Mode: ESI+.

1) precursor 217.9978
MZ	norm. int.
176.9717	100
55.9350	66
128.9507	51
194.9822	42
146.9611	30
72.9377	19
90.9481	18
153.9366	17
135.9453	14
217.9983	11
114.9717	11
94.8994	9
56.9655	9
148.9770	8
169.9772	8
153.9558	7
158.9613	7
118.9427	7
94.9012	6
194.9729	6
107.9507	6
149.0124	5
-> Reads as inorganic or metal-containing ion. Confidence 0.80. Eluted at 705 s.

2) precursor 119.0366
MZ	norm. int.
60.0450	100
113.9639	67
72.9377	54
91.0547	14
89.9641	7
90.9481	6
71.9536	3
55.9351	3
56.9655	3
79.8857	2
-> No formula scored well. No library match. Eluted at 721 s.

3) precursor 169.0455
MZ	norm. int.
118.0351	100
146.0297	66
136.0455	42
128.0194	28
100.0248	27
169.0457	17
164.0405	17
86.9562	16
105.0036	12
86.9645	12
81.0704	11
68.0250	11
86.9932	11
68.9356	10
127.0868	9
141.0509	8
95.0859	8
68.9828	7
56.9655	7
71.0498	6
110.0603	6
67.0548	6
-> Low-mass fragments fit 81.0704 C6H9+, 67.0548 C5H7+. No formula scored well. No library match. Eluted at 734 s.

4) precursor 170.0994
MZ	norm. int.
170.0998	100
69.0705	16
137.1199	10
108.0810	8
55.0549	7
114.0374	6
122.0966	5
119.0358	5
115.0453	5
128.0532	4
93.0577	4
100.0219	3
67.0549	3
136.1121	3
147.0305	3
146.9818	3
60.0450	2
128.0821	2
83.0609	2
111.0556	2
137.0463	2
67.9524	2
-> Mass differences fit H2S to 136.1121, C3H6 to 128.0532, CH4S to 122.0966, C4H8 to 114.0374. Likely formula C9H15NS ([M+H]+, ion C9H16NS+). Confidence 0.82. Eluted at 740 s.

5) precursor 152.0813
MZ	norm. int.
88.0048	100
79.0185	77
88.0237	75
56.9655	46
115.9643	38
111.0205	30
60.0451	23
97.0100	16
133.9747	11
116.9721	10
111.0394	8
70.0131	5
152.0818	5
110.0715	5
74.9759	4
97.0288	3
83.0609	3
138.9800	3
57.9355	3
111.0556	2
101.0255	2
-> Best ion formula, uncertain: C7H10N3O+. This spectrum alone may not be enough to confirm it. Some main peaks are unassigned, so the spectrum may be mixed. Eluted at 740 s.

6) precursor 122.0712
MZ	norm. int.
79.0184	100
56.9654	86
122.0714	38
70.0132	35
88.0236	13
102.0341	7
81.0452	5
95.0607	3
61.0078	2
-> Best ion formula, uncertain: C6H8N3+. This spectrum alone may not be enough to confirm it. Some main peaks are unassigned, so the spectrum may be mixed. Eluted at 746 s.

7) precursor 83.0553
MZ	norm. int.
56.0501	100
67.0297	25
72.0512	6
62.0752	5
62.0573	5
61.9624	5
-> No formula scored well. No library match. Eluted at 770 s.

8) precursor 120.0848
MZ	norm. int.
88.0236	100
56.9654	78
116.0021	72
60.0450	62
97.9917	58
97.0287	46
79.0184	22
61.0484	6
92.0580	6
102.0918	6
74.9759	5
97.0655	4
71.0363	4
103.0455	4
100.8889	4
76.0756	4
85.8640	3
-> No formula scored well. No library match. Eluted at 775 s.

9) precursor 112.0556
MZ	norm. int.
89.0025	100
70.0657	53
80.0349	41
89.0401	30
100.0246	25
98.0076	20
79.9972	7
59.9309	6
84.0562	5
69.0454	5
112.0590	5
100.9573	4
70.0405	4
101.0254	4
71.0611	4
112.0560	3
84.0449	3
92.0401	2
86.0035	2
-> No formula scored well. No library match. Eluted at 785 s.

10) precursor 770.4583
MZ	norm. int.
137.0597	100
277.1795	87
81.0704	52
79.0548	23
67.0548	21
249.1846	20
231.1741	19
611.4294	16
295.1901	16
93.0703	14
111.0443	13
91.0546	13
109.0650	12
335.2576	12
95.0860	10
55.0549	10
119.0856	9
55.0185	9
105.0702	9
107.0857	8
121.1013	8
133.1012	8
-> Low-mass fragments fit 81.0704 C6H9+, 79.0548 C6H7+, 67.0548 C5H7+. No formula scored well. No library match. Eluted at 791 s.

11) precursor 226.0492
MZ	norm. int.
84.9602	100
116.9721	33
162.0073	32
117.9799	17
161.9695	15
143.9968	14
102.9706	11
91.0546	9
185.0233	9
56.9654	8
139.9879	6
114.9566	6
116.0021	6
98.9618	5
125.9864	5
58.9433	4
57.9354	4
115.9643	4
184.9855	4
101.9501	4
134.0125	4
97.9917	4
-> Reads as inorganic or metal-containing ion. Confidence 0.80. Eluted at 797 s.

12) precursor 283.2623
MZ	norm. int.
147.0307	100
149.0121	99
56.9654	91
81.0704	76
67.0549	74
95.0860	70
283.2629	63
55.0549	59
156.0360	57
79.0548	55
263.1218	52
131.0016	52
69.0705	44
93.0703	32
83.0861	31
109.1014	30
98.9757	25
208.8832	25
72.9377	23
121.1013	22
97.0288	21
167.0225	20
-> Likely formula C18H34O2 ([M+H]+, ion C18H35O2+). Eluted at 797 s.

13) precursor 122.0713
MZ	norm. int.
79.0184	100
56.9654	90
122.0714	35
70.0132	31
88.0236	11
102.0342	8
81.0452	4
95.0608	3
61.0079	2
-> Best ion formula, uncertain: C6H8N3+. This spectrum alone may not be enough to confirm it. Some main peaks are unassigned, so the spectrum may be mixed. Eluted at 802 s.

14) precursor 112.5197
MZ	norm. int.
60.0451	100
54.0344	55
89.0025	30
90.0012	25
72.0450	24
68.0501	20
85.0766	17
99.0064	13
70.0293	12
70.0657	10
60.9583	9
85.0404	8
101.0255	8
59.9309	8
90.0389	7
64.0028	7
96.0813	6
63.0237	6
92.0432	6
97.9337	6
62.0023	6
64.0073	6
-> No formula scored well. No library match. Eluted at 808 s.

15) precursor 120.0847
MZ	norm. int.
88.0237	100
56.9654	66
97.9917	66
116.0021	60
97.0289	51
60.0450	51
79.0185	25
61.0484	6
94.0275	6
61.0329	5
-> No formula scored well. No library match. Eluted at 811 s.

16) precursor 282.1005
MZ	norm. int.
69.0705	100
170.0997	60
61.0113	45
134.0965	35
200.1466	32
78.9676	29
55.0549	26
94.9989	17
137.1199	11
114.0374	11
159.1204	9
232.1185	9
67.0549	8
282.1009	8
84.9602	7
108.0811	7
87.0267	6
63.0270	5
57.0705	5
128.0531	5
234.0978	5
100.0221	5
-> Low-mass fragments fit 134.0965 C9H12N+, 69.0705 C5H9+, 55.0549 C4H7+. No formula scored well. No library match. Eluted at 814 s.

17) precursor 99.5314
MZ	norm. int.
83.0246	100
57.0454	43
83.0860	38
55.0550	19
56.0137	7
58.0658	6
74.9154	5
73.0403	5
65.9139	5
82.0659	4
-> No formula scored well. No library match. Eluted at 827 s.

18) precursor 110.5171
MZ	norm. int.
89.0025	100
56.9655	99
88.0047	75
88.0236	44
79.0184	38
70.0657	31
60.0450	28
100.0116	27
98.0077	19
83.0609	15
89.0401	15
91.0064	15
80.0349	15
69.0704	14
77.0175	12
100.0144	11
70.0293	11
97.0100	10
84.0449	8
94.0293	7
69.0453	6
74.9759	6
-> No formula scored well. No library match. Eluted at 844 s.

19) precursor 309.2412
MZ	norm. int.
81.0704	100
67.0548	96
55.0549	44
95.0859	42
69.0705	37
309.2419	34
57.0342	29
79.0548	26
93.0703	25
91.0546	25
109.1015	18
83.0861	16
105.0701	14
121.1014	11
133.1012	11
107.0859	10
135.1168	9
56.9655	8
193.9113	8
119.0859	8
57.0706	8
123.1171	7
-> A weak lead: MG 16:2, C19H34O4, [M+H-H2O]+. Confidence 0.58. Eluted at 845 s.

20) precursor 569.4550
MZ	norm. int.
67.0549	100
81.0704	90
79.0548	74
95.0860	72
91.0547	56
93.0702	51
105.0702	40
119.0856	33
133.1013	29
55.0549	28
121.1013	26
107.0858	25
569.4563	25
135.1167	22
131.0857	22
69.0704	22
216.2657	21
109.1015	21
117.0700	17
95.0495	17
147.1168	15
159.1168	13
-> Best ion formula, uncertain: C37H61O4+. Eluted at 846 s.

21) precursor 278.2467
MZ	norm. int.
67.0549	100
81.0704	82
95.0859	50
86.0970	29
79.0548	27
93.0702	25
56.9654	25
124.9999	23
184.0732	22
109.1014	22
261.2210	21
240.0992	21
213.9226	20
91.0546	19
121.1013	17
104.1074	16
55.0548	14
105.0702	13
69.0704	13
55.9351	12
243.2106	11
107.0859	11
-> Mass differences fit NH3 to 261.2210, H2O + NH3 to 243.2106. A weak lead: FA 18:3 amide, C18H31NO, [M+H]+. Confidence 0.53. Eluted at 849 s.

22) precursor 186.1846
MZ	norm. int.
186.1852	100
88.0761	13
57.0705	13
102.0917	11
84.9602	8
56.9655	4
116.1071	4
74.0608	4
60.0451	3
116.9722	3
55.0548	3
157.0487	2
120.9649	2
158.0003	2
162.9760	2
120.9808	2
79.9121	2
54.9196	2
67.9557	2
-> Best ion formula, uncertain: C11H24NO+. This spectrum alone may not be enough to confirm it. Confidence 0.68. Eluted at 855 s.
Candidates for C11H23NO [M+H]+, with the chance of each: undecanamide, CCCCCCCCCCC(N)=O: 0.22; other: 0.78

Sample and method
Organism: Arabidopsis thaliana
Acquired on: Q Exactive
Genotype: wild type (Col)
Extract: methanol-water (1:1)
Setting: ambient light
Treatment: wounding
Material: leaves
Method: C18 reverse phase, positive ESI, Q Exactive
Time: 0 h after wounding
Project: Athaliana WT mutant 0-6h positive mode
